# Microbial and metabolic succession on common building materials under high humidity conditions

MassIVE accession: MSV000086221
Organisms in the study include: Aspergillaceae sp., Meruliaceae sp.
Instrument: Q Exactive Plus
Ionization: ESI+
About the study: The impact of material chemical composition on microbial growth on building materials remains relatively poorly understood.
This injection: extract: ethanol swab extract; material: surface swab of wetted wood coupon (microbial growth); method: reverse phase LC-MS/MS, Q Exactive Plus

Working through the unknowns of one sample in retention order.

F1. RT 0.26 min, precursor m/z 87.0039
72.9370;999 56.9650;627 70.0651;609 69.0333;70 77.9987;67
Reads as inorganic or metal-containing ion.

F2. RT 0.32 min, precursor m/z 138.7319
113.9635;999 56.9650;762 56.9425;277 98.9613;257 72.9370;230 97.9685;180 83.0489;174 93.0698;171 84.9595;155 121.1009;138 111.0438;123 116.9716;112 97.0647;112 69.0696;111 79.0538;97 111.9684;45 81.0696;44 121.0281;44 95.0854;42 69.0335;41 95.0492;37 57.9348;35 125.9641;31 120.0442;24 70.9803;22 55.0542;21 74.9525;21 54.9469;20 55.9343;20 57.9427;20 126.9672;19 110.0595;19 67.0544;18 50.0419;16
Unknown.

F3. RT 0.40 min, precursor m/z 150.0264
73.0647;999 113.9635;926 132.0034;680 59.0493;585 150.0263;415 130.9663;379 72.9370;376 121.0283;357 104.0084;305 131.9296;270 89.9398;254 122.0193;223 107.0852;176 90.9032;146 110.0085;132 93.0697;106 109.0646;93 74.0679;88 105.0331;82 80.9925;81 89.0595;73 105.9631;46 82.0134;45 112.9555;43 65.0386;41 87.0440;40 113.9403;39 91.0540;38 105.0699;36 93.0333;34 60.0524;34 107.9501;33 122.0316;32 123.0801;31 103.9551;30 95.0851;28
Unknown.

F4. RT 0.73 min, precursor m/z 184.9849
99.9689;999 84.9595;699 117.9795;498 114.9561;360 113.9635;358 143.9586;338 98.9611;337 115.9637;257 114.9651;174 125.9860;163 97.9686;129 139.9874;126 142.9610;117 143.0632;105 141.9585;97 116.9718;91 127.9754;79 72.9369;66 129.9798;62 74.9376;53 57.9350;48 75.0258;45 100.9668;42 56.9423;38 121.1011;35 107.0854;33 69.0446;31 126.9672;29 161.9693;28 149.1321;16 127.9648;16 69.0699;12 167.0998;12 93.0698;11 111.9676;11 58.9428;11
Reads as inorganic or metal-containing ion.

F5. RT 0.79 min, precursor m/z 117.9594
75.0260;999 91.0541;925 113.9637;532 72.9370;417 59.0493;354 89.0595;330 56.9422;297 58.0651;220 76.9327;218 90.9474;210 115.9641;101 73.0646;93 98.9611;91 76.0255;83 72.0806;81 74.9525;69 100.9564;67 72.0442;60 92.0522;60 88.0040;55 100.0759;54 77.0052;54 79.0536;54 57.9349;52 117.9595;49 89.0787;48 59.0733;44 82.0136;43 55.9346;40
Mass differences fit HCN to 90.9474, CH3NO to 72.9370.

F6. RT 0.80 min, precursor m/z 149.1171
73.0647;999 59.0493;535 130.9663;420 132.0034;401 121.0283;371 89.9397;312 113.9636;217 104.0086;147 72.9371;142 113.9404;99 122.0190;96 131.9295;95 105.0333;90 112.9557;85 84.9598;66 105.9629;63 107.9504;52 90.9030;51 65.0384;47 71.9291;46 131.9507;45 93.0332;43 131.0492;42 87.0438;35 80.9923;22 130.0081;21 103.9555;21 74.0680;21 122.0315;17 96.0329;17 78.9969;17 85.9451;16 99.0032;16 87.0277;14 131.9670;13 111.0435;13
C7H17O3+; most likely C7H16O3 as [M+H]+. No structure assigned.

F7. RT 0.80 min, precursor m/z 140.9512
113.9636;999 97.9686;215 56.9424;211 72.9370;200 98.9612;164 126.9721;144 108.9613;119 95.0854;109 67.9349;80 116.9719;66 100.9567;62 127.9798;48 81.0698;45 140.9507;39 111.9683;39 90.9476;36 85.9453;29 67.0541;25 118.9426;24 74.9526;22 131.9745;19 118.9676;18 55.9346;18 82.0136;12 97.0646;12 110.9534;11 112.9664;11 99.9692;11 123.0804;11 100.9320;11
Reads as inorganic or metal-containing ion.

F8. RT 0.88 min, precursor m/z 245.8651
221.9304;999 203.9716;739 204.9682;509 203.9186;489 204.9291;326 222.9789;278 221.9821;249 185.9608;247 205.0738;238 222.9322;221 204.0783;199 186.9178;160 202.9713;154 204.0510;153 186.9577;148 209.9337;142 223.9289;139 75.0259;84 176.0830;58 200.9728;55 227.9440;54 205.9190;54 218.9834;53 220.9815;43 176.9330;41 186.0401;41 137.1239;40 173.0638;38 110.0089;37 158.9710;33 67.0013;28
Reads as inorganic or metal-containing ion.

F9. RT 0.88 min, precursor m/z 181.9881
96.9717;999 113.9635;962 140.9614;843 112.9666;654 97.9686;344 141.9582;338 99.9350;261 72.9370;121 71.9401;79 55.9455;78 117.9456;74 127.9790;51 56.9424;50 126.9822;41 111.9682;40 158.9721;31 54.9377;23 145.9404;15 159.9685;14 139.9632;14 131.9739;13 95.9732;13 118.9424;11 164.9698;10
Reads as inorganic or metal-containing ion.

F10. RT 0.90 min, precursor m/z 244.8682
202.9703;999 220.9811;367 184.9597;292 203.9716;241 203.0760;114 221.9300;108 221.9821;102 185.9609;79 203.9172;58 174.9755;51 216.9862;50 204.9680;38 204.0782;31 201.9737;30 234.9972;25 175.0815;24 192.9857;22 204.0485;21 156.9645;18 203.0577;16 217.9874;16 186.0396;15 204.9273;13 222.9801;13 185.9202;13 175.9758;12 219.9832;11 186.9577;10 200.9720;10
Reads as inorganic or metal-containing ion.

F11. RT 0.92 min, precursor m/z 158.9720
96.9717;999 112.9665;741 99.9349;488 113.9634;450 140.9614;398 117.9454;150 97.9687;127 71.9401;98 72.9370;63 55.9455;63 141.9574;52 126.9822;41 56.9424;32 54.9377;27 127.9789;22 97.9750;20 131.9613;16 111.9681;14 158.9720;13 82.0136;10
Reads as inorganic or metal-containing ion.

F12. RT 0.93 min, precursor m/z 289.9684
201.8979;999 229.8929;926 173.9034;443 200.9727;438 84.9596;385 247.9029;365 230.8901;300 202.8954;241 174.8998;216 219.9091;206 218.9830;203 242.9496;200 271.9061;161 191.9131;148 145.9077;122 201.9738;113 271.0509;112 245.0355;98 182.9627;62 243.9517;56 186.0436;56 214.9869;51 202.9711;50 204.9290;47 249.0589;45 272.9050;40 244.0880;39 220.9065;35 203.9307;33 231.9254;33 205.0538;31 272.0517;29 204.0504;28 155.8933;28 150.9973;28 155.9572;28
Reads as inorganic or metal-containing ion.

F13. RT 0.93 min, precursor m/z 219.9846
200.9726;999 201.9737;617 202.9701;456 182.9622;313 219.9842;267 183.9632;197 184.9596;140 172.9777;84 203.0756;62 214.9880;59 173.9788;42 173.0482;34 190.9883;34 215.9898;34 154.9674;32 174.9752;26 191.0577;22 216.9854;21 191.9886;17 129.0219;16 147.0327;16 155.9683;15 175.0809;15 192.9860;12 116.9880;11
Reads as inorganic or metal-containing ion.

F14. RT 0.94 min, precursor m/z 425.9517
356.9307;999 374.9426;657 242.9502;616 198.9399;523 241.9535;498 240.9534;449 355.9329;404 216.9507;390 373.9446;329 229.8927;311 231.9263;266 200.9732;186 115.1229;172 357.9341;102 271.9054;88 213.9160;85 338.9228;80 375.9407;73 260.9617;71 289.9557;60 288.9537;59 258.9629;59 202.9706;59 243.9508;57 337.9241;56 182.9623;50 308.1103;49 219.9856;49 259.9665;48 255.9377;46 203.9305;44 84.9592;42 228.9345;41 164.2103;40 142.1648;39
Reads as inorganic or metal-containing ion.

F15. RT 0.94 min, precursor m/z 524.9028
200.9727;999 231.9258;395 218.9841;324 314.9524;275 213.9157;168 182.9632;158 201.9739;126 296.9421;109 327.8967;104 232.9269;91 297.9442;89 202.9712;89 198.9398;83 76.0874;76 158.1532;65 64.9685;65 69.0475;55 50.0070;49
Reads as inorganic or metal-containing ion.

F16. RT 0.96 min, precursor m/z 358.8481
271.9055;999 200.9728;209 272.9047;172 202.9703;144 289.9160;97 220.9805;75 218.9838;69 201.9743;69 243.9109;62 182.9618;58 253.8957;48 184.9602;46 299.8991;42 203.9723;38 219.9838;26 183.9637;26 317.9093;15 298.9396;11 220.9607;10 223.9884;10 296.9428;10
Reads as inorganic or metal-containing ion.
